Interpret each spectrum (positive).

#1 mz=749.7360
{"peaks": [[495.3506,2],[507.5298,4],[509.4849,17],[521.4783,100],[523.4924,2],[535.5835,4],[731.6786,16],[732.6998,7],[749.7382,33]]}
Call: Ion formula probably C49H97O4+. This scan alone may not settle the call. Some main peaks are unassigned, so the spectrum may be mixed. Elutes at 29.1 min.

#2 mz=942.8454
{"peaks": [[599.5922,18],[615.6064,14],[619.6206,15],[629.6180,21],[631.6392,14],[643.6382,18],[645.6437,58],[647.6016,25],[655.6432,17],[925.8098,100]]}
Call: Composition C60H112NO6+; not identified further. Elutes at 28.9 min.

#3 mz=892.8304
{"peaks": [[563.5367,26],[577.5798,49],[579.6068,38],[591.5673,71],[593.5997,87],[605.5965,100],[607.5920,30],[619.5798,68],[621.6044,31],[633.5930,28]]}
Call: Ion formula probably C56H110NO6+. Elutes at 29.3 min.

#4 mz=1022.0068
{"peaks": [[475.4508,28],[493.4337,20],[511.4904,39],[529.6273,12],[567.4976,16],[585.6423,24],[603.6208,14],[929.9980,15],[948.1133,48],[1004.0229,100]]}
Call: Ion formula probably C66H133O6+. This scan alone may not settle the call. Some main peaks are unassigned, so the spectrum may be mixed. Elutes at 28.9 min.

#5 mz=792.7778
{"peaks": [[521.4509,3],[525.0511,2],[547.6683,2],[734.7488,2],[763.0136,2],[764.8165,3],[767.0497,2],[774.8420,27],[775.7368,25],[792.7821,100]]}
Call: Ion formula probably C51H102NO4+. This scan alone may not settle the call. Elutes at 29.1 min.

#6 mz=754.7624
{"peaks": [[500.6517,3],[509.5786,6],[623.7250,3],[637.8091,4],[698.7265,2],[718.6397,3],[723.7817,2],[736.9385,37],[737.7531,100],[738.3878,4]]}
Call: Ion formula probably C48H100NO4+. Another ion of the same compound would help confirm this. Elutes at 29.2 min.

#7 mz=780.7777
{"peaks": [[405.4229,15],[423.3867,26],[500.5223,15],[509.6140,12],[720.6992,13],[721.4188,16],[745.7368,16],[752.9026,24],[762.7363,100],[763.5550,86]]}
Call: Ion formula probably C50H102NO4+. This scan alone may not settle the call. Elutes at 29.3 min.

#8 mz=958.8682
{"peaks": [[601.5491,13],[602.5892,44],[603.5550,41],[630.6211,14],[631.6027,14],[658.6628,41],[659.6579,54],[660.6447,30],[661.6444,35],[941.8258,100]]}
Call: Ion formula probably C61H114NO6+. What was isolated is the M+2 isotope of that ion. Elutes at 29.0 min.

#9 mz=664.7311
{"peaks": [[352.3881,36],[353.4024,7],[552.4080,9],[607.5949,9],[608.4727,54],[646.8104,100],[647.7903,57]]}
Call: Likely inorganic or metal-containing ion. This scan alone may not settle the call. Elutes at 29.2 min.

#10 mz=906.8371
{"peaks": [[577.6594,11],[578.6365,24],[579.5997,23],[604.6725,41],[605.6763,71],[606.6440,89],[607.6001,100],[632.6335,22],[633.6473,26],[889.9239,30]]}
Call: Composition C57H110NO6+; not identified further. What was isolated is the M+2 isotope of that ion. Elutes at 29.0 min.

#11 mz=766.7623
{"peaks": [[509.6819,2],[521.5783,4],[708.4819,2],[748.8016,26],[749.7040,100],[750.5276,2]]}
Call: Ion formula probably C49H100NO4+. This scan alone may not settle the call. Some main peaks are unassigned, so the spectrum may be mixed. Elutes at 28.9 min.

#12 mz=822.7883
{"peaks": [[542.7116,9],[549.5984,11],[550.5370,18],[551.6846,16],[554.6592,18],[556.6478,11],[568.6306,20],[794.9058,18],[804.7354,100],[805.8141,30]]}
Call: Ion formula probably C52H104NO5+. Elutes at 29.0 min.

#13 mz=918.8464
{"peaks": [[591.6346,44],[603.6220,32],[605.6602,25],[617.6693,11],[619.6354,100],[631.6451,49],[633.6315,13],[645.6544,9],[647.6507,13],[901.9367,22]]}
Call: Ion formula probably C58H112NO6+. Elutes at 29.2 min.

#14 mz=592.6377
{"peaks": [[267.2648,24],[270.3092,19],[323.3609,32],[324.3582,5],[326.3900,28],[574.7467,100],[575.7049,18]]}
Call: Ion formula probably C40H82NO+. This scan alone may not settle the call. Elutes at 29.3 min.

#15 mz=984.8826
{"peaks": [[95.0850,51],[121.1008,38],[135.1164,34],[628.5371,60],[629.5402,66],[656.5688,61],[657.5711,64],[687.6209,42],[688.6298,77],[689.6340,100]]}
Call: Ion formula probably C63H116NO6+. What was isolated is the M+2 isotope of that ion. Elutes at 29.2 min.

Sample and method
Source given for the study: soil microbial community
Mass spectrometer: LTQ Orbitrap Velos Pro
Preparation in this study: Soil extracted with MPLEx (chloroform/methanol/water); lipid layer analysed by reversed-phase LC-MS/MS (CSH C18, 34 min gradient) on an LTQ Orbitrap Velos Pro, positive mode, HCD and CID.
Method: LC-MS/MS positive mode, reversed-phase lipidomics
Material: arid grassland soil
Treatment: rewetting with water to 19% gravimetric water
Time: 180 min after wet-up
Study: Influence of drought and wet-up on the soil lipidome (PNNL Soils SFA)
